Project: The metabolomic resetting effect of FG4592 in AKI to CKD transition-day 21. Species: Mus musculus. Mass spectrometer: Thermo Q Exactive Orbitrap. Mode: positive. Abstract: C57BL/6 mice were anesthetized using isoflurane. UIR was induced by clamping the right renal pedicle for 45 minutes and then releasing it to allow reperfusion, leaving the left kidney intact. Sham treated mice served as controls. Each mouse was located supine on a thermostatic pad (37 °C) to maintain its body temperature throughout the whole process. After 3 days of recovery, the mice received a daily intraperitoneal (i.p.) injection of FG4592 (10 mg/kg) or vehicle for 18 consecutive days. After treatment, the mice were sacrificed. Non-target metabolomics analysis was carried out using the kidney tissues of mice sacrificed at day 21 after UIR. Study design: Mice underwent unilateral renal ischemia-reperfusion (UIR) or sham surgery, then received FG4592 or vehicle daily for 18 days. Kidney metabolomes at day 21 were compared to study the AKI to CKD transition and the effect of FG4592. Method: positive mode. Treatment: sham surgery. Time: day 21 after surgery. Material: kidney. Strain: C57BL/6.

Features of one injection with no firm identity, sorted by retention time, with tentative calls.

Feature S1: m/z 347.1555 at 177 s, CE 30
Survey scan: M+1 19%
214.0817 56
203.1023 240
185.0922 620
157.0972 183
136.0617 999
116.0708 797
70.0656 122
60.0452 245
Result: Best ion formula, uncertain: C13H23N4O7+. Confidence 0.51.
Peaks:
60.0452 C2H6NO+
70.0656 C4H8N+
116.0708 C5H10NO2+
136.0617 C4H10NO4+
157.0972 C7H13N2O2+ (C6H10N2O5 lost)
185.0922 C8H13N2O3+ (C5H10N2O4 lost)
203.1023 C8H15N2O4+ (C5H8N2O3 lost)

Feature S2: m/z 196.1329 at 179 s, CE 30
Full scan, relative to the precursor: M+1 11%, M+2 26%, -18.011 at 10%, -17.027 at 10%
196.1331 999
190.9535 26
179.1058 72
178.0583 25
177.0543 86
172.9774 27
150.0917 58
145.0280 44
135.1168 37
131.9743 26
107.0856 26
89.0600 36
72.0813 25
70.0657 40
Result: The ion is C11H18NO2+.

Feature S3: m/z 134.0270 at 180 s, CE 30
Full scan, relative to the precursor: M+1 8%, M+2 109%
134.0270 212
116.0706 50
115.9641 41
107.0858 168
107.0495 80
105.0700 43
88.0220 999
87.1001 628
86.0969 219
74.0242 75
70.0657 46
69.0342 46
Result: Likely formula C4H7NO2S ([M+H]+, ion C4H8NO2S+).

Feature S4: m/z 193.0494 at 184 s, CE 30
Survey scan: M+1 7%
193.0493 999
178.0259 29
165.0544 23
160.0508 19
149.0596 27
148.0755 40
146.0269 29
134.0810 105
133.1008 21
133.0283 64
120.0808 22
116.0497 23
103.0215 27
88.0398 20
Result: Neutral losses: CO to 165.0544, CO2 to 149.0596, C2H4O2 to 133.0283. By mass alone: 116.0497 C8H6N+, 88.0398 C3H6NO2+.

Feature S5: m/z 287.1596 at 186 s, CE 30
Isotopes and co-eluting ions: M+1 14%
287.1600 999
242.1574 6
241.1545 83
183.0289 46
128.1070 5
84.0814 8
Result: Best ion formula, uncertain: C13H23N2O5+. Confidence 0.71.
Peaks:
84.0814 C5H10N+
128.1070 C7H14NO+ (C6H9NO4 lost)
241.1545 C12H21N2O3+ (CH2O2 lost)
287.1600 precursor

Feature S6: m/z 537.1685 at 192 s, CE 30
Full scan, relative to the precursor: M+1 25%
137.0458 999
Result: Best ion formula, uncertain: C20H25N8O10+. Confidence 0.80.
Chance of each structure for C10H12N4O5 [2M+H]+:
0.30 Inosine, O=c1nc[nH]c2c1ncn2C1OC(CO)C(O)C1O
0.70 not listed

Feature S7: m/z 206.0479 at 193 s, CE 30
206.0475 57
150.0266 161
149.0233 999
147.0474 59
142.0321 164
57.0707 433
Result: Best ion formula, uncertain: C7H12NO4S+. This spectrum alone may not be enough to confirm it. Some main peaks are unassigned, so the spectrum may be mixed. The spectrum may be mixed.

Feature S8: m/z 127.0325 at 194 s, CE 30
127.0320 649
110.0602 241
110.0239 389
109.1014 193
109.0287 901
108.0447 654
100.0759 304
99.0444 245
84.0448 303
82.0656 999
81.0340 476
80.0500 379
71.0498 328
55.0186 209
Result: By mass alone: 80.0500 C5H6N+. The spectrum may be mixed.

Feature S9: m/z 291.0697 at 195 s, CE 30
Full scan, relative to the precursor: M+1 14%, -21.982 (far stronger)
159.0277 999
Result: Tentatively Inosine, O=c1nc[nH]c2c1ncn2C1OC(CO)C(O)C1O (C10H12N4O5, [M+Na]+). Confidence 0.53.
Chance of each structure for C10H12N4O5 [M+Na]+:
0.53 Inosine, O=c1nc[nH]c2c1ncn2C1OC(CO)C(O)C1O
0.47 not listed
Peaks:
159.0277 C5H4N4NaO+ (C5H8O4 lost)

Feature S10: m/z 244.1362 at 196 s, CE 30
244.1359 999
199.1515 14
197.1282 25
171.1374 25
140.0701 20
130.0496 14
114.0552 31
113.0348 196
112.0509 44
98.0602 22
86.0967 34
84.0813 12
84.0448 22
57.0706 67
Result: By mass alone: 114.0552 C5H8NO2+, 98.0602 C5H8NO+, 86.0967 C5H12N+, 84.0813 C5H10N+, 84.0448 C4H6NO+. Possible markers: 86.0967 (leucine or isoleucine immonium).

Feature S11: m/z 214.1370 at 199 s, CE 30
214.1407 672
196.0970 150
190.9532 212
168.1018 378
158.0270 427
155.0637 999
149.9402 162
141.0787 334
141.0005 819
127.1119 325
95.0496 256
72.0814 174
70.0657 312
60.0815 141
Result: Neutral losses: C3H9N to 155.0637. By mass alone: 72.0814 C4H10N+, 70.0657 C4H8N+. Possible markers: 70.0657 (proline immonium). The spectrum may be mixed.

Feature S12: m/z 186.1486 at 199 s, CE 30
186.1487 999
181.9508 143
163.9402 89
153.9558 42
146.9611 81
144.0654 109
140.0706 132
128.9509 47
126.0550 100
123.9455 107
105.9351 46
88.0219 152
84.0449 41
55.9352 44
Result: Best ion formula, uncertain: C10H20NO2+. The spectrum may be mixed.

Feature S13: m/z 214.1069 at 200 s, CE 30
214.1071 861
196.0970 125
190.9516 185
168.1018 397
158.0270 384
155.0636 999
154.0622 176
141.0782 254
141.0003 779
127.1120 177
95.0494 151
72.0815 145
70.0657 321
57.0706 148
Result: Likely formula C10H15NO4 ([M+H]+, ion C10H16NO4+). The spectrum may be mixed.

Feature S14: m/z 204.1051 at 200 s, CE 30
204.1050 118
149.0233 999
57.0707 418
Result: Best ion formula, uncertain: C9H18NO2S+. This spectrum alone may not be enough to confirm it. Some main peaks are unassigned, so the spectrum may be mixed. The spectrum may be mixed.

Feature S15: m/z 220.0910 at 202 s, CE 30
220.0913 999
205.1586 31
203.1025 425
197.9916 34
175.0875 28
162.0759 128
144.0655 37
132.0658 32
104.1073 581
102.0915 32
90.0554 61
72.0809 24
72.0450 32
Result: By mass alone: 144.0655 C6H10NO3+, 90.0554 C3H8NO2+.

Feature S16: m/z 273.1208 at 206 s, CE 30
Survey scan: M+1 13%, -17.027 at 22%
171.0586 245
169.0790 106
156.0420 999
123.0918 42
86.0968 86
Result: Best ion formula, uncertain: C13H18N2NaO3+. Confidence 0.76.
Peaks:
86.0968 C5H12N+ (C8H6NNaO3 lost)
123.0918 C7H11N2+ (C6H7NaO3 lost)
156.0420 C8H7NNaO+ (C5H11NO2 lost)

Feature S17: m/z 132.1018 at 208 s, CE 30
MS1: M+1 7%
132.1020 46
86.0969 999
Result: Likely formula C6H13NO2 ([M+H]+, ion C6H14NO2+). Likely class: Carboxylic acids and derivatives. Confidence 0.78.
Chance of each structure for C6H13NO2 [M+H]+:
0.36 Leucine, CC(C)CC(N)C(=O)O
0.08 Norleucine, CCCCC(N)C(=O)O
0.56 not listed
Peaks:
86.0969 C5H12N+ (CH2O2 lost)
132.1020 precursor

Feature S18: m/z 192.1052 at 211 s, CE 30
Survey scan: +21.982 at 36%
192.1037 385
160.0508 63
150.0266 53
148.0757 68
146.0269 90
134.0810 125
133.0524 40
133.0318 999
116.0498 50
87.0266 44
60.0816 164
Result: Best ion formula, uncertain: C8H18NO2S+. Confidence 0.51.
Peaks:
60.0816 C3H10N+ (C5H8O2S lost)
87.0266 C4H7S+ (C4H11NO2 lost)
133.0318 C5H9O2S+ (C3H9N lost)
192.1037 precursor

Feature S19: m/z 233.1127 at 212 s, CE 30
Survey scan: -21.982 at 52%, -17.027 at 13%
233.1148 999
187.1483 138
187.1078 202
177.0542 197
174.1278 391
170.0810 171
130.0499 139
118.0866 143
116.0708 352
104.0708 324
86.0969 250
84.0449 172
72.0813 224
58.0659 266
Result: Best ion formula, uncertain: C9H17N2O5+. Likely class: Carboxylic acids and derivatives. Confidence 0.75.
Peaks:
58.0659 C3H8N+ (C6H9NO5 lost)
72.0813 C4H10N+ (C5H7NO5 lost)
84.0449 C4H6NO+ (C5H11NO4 lost)
86.0969 C5H12N+ (C4H5NO5 lost)
104.0708 C4H10NO2+ (C5H7NO3 lost)
116.0708 C5H10NO2+ (C4H7NO3 lost)
118.0866 C5H12NO2+ (C4H5NO3 lost)
130.0499 C5H8NO3+ (C4H9NO2 lost)
170.0810 C8H12NO3+ (CH5NO2 lost)
187.1078 C8H15N2O3+ (CH2O2 lost)
233.1148 precursor

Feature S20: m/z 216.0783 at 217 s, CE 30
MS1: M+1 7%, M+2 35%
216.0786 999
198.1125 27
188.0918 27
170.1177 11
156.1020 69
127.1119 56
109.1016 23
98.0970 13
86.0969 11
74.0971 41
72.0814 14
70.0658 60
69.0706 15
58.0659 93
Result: By mass alone: 156.1020 C8H14NO2+, 127.1119 C8H15O+, 109.1016 C8H13+, 98.0970 C6H12N+, 86.0969 C5H12N+, 74.0971 C4H12N+, 72.0814 C4H10N+, 70.0658 C4H8N+, 69.0706 C5H9+, 58.0659 C3H8N+. Possible markers: 70.0658 (proline immonium).

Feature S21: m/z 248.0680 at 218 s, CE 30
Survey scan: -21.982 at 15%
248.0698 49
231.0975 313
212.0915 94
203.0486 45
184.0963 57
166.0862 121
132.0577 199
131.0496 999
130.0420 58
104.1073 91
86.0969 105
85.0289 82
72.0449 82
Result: By mass alone: 104.1073 C5H14NO+, 86.0969 C5H12N+, 85.0289 C4H5O2+, 72.0449 C3H6NO+.

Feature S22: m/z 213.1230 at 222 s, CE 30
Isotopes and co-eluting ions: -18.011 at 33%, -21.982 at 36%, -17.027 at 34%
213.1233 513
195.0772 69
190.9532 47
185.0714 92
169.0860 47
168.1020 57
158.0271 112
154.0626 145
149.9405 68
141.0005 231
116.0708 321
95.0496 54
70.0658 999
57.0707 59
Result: Likely formula C10H16N2O3 ([M+H]+, ion C10H17N2O3+). Likely class: Carboxylic acids and derivatives. A better scan would help confirm this. Confidence 0.91.
Chance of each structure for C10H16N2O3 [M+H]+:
0.21 Pro-Pro, O=C(O)C1CCCN1C(=O)C1CCCN1
0.05 1-(2-aminopent-4-enoyl)pyrrolidine-2-carboxylic acid, C=CCC(N)C(=O)N1CCCC1C(=O)O
0.74 not listed
Peaks:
57.0707 C4H9+ (C6H8N2O3 lost)
70.0658 C4H8N+ (C6H9NO3 lost)
95.0496 C6H7O+ (C4H10N2O2 lost)
116.0708 C5H10NO2+ (C5H7NO lost)
154.0626 C8H10O3+•
168.1020 C9H14NO2+ (CH3NO lost)
169.0860 C9H13O3+ (CH4N2 lost)
213.1233 precursor

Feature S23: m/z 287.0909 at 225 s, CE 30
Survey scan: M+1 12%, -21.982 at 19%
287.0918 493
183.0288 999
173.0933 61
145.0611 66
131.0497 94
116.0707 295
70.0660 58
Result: By mass alone: 145.0611 C5H9N2O3+, 116.0707 C5H10NO2+.

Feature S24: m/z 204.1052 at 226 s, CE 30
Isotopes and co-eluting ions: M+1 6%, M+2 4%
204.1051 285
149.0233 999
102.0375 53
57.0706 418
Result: Best ion formula, uncertain: C9H18NO2S+. This spectrum alone may not be enough to confirm it. Some main peaks are unassigned, so the spectrum may be mixed.

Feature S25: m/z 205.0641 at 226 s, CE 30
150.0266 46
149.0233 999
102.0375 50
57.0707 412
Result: Best ion formula, uncertain: C7H13N2O3S+. This spectrum alone may not be enough to confirm it. Some main peaks are unassigned, so the spectrum may be mixed. The spectrum may be mixed.

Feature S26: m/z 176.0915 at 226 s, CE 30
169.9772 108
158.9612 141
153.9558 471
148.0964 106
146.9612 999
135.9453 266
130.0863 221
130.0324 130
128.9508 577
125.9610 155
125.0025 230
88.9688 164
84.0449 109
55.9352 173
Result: Likely formula C7H13NO4 ([M+H]+, ion C7H14NO4+). Some main peaks are unassigned, so the spectrum may be mixed. The spectrum may be mixed.

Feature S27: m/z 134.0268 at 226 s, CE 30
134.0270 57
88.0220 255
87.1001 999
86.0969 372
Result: The ion is C4H8NO2S+. Some main peaks are unassigned, so the spectrum may be mixed. The spectrum may be mixed.

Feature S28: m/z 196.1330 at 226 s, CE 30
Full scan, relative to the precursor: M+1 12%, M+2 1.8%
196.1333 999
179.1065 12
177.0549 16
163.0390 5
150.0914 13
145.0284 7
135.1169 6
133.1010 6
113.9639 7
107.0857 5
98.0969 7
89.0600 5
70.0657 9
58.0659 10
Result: The ion is C11H18NO2+. Confidence 0.96.
Peaks:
58.0659 C3H8N+ (C8H10O2 lost)
70.0657 C4H8N+ (C7H10O2 lost)
98.0969 C6H12N+ (C5H6O2 lost)
107.0857 C8H11+ (C3H7NO2 lost)
133.1010 C10H13+ (CH5NO2 lost)
135.1169 C10H15+ (CH3NO2 lost)
150.0914 C9H12NO+ (C2H6O lost)
179.1065 C11H15O2+ (NH3 lost)
196.1333 precursor

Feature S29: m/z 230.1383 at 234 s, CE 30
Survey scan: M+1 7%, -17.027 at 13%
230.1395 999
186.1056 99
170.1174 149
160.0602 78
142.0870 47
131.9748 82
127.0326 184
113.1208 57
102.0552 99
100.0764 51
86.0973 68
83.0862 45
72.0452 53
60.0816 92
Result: Best ion formula, uncertain: C11H20NO4+. Confidence 0.65.
Peaks:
60.0816 C3H10N+ (C8H10O4 lost)
72.0452 C3H6NO+ (C8H14O3 lost)
83.0862 C6H11+ (C5H9NO4 lost)
86.0973 C5H12N+ (C6H8O4 lost)
100.0764 C5H10NO+ (C6H10O3 lost)
102.0552 C4H8NO2+ (C7H12O2 lost)
142.0870 C7H12NO2+ (C4H8O2 lost)
160.0602 C6H10NO4+ (C5H10 lost)
170.1174 C9H16NO2+ (C2H4O2 lost)
230.1395 precursor
